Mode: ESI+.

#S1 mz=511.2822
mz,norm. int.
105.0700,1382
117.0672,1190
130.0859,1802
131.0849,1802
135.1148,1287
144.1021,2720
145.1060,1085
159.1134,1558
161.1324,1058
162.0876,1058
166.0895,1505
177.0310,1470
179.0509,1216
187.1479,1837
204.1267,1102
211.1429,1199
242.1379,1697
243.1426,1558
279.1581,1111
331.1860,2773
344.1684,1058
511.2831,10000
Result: [M+H]+ of C26H42N2O6S; a weak lead is Leukotriene d4 methyl ester, CCCCCC=CCC=CC=CC=CC(SCC(N)C(=O)NCC(=O)O)C(O)CCCC(=O)OC or something close to it. Confidence 0.50. Eluted at 345 s.
Peak assignments: 105.0700 C8H9+; 130.0859 C6H12NO2+; 131.0849 C10H11+; 144.1021 C7H14NO2+; 161.1324 C12H17+; 166.0895 C6H16NO2S+; 187.1479 C14H19+; 211.1429 C11H19N2O2+; 242.1379 C12H20NO4+; 279.1581 C16H23O4+; 331.1860 C15H27N2O6+; 511.2831 C26H43N2O6S+ (precursor)
Candidates for C26H42N2O6S [M+H]+, with the chance of each: Leukotriene d4 methyl ester, CCCCCC=CCC=CC=CC=CC(SCC(N)C(=O)NCC(=O)O)C(O)CCCC(=O)OC 40%; not listed 60%

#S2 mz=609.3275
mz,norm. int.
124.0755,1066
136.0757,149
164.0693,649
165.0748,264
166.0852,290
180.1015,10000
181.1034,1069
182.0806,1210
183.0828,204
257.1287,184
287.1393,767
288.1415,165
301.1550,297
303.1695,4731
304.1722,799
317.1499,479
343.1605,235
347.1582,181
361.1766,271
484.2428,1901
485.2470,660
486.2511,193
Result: C33H45N4O7+; most likely C33H44N4O7 as [M+H]+. No structure assigned. Likely class: Tetrapyrroles and derivatives. Confidence 0.85. Eluted at 361 s.
Peak assignments: 124.0755 C7H10NO+; 164.0693 C9H10NO2+; 180.1015 C10H14NO2+; 182.0806 C9H12NO3+; 287.1393 C16H19N2O3+; 303.1695 C17H23N2O3+; 317.1499 C17H21N2O4+; 484.2428 C26H34N3O6+
Candidates for C33H44N4O7 [M+H]+, with the chance of each: CCC1=C(C)C(Cc2[nH]c(Cc3[nH]c(CC4NC(=O)C(C)=C4CCO)c(C)c3CCC(=O)O)c(CCC(=O)O)c2C)NC1=O 30%; CC=C1C(=O)NC(Cc2[nH]c(Cc3[nH]c(=CC4NC(=O)C(C)C4CC)c(=CO)c3CCC(=O)O)c(CCC(=O)O)c2C)C1C 4%; CCC1C(=O)NC(Cc2[nH]c(Cc3[nH]c(C=C4NC(=O)C(C)C4CC)c(C)c3CCC(=O)O)c(CCC(=O)O)c2C)C1=CO 4%; not listed 62%

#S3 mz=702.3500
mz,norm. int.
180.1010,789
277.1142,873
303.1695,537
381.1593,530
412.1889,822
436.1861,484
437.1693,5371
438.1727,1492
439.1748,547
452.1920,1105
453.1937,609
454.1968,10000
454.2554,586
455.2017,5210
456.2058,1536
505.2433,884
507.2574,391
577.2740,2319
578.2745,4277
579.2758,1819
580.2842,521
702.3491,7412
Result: Tentative formulas, best first: C41H47F3N3O4+ 0.83. Top candidate: [M+H]+ of C41H46F3N3O4. If C41H47F3N3O4+: main product ions: 580.2842 C37H39FNO4+, 577.2740 C38H38FO4+, 180.1010 C10H14NO2+. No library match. Eluted at 344 s.

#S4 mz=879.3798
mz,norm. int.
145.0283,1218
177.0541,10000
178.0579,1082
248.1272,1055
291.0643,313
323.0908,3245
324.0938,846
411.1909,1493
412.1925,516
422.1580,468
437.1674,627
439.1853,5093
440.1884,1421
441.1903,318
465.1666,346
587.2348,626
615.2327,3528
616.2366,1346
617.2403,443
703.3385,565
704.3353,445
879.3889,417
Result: C48H55N4O12+; most likely C48H54N4O12 as [M+H]+. No structure assigned. Confidence 0.73. Eluted at 351 s.
Peak assignments: 145.0283 C9H5O2+; 177.0541 C10H9O3+; 248.1272 C14H18NO3+; 411.1909 C23H27N2O5+; 422.1580 C24H24NO6+; 439.1853 C24H27N2O6+; 615.2327 C34H35N2O9+

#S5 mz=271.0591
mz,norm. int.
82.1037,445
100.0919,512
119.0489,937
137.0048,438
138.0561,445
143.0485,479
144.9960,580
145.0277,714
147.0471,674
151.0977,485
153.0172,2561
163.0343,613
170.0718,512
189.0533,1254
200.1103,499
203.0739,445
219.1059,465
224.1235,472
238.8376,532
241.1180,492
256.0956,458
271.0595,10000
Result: Tentative composition C15H11O5+. Eluted at 354 s.

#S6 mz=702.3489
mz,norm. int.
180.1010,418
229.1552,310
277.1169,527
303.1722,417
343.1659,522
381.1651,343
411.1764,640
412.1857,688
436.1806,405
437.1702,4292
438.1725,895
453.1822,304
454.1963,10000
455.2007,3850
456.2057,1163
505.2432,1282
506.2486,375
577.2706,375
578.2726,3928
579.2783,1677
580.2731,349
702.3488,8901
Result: Tentative formulas, best first: C41H47F3N3O4+ 0.84. Top candidate: [M+H]+ of C41H46F3N3O4. If C41H47F3N3O4+: assigned ions: 343.1659 C22H22F3+, 277.1169 C14H17N2O4+, 180.1010 C10H14NO2+. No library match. Eluted at 343 s.

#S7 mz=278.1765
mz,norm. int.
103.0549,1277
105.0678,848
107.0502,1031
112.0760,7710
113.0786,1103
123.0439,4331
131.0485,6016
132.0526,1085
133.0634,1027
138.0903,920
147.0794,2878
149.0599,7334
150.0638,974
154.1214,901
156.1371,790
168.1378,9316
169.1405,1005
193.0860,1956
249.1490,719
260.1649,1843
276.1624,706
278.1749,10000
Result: C16H24NO3+; most likely C16H23NO3 as [M+H]+. No structure assigned. Confidence 0.79. Eluted at 334 s.
Peak assignments: 112.0760 C6H10NO+; 123.0439 C7H7O2+; 131.0485 C9H7O+; 133.0634 C9H9O+; 138.0903 C8H12NO+; 147.0794 C10H11O+; 149.0599 C9H9O2+; 154.1214 C9H16NO+; 156.1371 C9H18NO+; 168.1378 C10H18NO+; 193.0860 C11H13O3+ (loss of C5H11N); 278.1749 C16H24NO3+ (precursor)
Candidates for C16H23NO3 [M+H]+, with the chance of each: O=C(CCCCc1ccc(O)c(O)c1)N1CCCCC1 44%; not listed 56%

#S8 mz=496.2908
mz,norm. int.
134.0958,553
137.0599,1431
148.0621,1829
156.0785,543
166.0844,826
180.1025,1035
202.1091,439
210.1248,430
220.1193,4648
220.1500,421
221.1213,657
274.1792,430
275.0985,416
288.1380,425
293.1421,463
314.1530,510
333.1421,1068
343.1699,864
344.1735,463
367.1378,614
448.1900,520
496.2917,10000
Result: By mass alone: 137.0599 C8H9O2+, 134.0958 C9H12N+. Formula: undetermined. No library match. Eluted at 352 s.

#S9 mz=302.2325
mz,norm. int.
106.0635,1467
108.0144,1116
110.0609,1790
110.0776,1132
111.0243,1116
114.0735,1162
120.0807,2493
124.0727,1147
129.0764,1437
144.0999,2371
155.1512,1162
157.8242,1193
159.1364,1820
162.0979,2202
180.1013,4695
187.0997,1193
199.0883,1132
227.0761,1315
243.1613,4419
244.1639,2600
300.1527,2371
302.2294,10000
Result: Formula: undetermined. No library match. Eluted at 335 s.

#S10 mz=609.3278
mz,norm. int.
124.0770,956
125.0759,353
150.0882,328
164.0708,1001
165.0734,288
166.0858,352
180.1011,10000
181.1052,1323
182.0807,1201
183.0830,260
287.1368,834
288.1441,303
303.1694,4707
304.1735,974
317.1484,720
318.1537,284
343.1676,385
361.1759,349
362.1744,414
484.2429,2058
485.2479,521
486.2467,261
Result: C33H45N4O7+; most likely C33H44N4O7 as [M+H]+. No structure assigned. Likely class: Tetrapyrroles and derivatives. Confidence 0.84. Eluted at 363 s.
Peak assignments: 164.0708 C9H10NO2+; 180.1011 C10H14NO2+; 182.0807 C9H12NO3+; 303.1694 C17H23N2O3+; 317.1484 C17H21N2O4+; 362.1744 C23H24NO3+; 484.2429 C26H34N3O6+
Candidates for C33H44N4O7 [M+H]+, with the chance of each: CCC1=C(C)C(Cc2[nH]c(Cc3[nH]c(CC4NC(=O)C(C)=C4CCO)c(C)c3CCC(=O)O)c(CCC(=O)O)c2C)NC1=O 30%; CC=C1C(=O)NC(Cc2[nH]c(Cc3[nH]c(=CC4NC(=O)C(C)C4CC)c(=CO)c3CCC(=O)O)c(CCC(=O)O)c2C)C1C 4%; CCC1C(=O)NC(Cc2[nH]c(Cc3[nH]c(C=C4NC(=O)C(C)C4CC)c(C)c3CCC(=O)O)c(CCC(=O)O)c2C)C1=CO 4%; not listed 62%

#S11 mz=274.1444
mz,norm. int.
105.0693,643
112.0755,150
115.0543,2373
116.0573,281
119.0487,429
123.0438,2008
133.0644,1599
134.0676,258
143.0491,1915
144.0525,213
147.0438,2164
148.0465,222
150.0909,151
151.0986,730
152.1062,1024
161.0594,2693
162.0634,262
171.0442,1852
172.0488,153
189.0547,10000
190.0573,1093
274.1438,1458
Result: [M+H]+ of C16H19NO3; best candidate, uncertain: O=C(C=CC=Cc1ccc(O)c(O)c1)N1CCCCC1. Confidence 0.65. Eluted at 336 s.
Peak assignments: 105.0693 C8H9+; 115.0543 C9H7+; 119.0487 C8H7O+; 123.0438 C7H7O2+; 133.0644 C9H9O+; 143.0491 C10H7O+; 147.0438 C9H7O2+; 152.1062 C9H14NO+; 161.0594 C10H9O2+; 171.0442 C11H7O2+; 189.0547 C11H9O3+ (loss of C5H11N); 274.1438 C16H20NO3+ (precursor)
Candidates for C16H19NO3 [M+H]+, with the chance of each: O=C(C=CC=Cc1ccc(O)c(O)c1)N1CCCCC1 65%; O=C(C=CC=Cc1cccc(O)c1O)N1CCCCC1 (in silico) 3%; not listed 32%

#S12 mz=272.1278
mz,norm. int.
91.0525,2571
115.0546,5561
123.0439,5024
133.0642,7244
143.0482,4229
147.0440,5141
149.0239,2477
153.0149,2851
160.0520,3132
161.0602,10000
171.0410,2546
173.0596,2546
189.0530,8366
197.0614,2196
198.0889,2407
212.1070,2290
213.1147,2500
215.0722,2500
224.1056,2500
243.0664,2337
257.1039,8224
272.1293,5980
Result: Tentative composition C16H18NO3+. Confidence 0.89. Eluted at 351 s.
Peak assignments: 115.0546 C9H7+; 123.0439 C7H7O2+; 133.0642 C9H9O+; 143.0482 C10H7O+; 147.0440 C9H7O2+; 160.0520 C10H8O2+•; 161.0602 C10H9O2+; 173.0596 C11H9O2+ (loss of C5H9NO); 189.0530 C11H9O3+ (loss of C5H9N); 212.1070 C14H14NO+ (loss of C2H4O2); 213.1147 C14H15NO+•; 224.1056 C15H14NO+ (loss of CH4O2); 257.1039 C15H15NO3+•; 272.1293 C16H18NO3+ (precursor)
Candidates for C16H17NO3 [M+H]+, with the chance of each: Higenamine, Oc1ccc(CC2NCCc3cc(O)c(O)cc32)cc1 10%; not listed 90%

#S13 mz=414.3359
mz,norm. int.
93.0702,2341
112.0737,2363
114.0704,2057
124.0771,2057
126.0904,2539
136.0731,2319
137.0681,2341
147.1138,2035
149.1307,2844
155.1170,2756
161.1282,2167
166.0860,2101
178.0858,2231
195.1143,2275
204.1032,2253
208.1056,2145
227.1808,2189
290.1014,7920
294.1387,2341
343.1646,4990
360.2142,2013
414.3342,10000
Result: Tentative composition C27H44NO2+. Some main peaks are unassigned, so the spectrum may be mixed. Eluted at 357 s.

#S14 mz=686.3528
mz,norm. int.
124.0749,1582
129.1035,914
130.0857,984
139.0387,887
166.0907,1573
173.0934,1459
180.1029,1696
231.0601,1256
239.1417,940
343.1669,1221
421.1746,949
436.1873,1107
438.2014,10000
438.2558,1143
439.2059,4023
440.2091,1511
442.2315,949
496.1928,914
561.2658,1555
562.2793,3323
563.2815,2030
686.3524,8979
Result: By mass alone: 139.0387 C7H7O3+, 130.0857 C6H12NO2+. Formula: undetermined. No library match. Eluted at 344 s.

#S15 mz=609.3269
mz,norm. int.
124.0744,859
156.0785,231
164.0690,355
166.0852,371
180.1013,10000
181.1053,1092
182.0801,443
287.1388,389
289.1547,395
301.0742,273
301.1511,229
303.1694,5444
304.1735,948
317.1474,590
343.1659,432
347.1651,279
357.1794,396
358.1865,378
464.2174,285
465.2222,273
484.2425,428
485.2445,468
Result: C33H45N4O7+; most likely C33H44N4O7 as [M+H]+. No structure assigned. Confidence 0.84. Eluted at 351 s.
Peak assignments: 180.1013 C10H14NO2+; 182.0801 C9H12NO3+; 303.1694 C17H23N2O3+; 317.1474 C17H21N2O4+; 484.2425 C26H34N3O6+
Candidates for C33H44N4O7 [M+H]+, with the chance of each: CCC1=C(C)C(Cc2[nH]c(Cc3[nH]c(CC4NC(=O)C(C)=C4CCO)c(C)c3CCC(=O)O)c(CCC(=O)O)c2C)NC1=O 30%; CC=C1C(=O)NC(Cc2[nH]c(Cc3[nH]c(=CC4NC(=O)C(C)C4CC)c(=CO)c3CCC(=O)O)c(CCC(=O)O)c2C)C1C 4%; CCC1C(=O)NC(Cc2[nH]c(Cc3[nH]c(C=C4NC(=O)C(C)C4CC)c(C)c3CCC(=O)O)c(CCC(=O)O)c2C)C1=CO 4%; not listed 62%

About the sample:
The study covers: Homo sapiens, Rattus norvegicus
MS platform: maXis
Preparation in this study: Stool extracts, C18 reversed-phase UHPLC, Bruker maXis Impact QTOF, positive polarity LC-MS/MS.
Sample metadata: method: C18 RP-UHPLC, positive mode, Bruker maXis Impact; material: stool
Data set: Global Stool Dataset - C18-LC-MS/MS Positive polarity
Keywords: Stool
Accession: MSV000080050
